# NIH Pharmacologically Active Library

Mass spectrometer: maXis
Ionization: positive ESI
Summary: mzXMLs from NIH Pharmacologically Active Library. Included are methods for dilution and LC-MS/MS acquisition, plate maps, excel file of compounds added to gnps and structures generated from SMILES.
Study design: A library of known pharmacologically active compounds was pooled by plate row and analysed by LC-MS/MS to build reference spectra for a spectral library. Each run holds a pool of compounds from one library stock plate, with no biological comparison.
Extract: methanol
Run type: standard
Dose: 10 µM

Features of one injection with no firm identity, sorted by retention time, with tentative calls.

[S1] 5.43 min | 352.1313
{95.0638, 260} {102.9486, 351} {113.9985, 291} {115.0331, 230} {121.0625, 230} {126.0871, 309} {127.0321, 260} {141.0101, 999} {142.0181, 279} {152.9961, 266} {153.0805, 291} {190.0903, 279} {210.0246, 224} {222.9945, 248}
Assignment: Best ion formula, uncertain: C16H22N3O4S+. This scan alone may not settle the call. Confidence 0.73.
Candidates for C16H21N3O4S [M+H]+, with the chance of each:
CCC1=C(C)CN(C(=O)NCCc2ccc(S(N)(=O)=O)cc2)C1=O (0.30)
CCC1=C(C)CN(C(=O)NCCc2ccccc2S(N)(=O)=O)C1=O (0.04)
something else (0.66)
Fragment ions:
190.0903: C8H16NO2S+
152.9961: C2H5N2O4S+
142.0181: C2H8NO4S+
141.0101: C5H5N2OS+
127.0321: C5H7N2S+
115.0331: C4H7N2S+

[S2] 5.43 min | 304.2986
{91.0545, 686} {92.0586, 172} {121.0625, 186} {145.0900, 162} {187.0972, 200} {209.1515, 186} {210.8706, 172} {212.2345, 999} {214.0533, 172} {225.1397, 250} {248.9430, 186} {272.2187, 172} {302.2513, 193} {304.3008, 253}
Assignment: Best ion formula, uncertain: C21H38N+. Some main peaks are unassigned, so the spectrum may be mixed.

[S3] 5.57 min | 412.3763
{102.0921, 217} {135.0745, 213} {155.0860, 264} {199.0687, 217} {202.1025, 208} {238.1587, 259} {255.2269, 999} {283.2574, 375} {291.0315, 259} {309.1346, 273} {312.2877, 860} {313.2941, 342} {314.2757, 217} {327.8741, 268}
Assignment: Best ion formula, uncertain: C25H50NO3+. This scan alone may not settle the call. Some main peaks are unassigned, so the spectrum may be mixed.
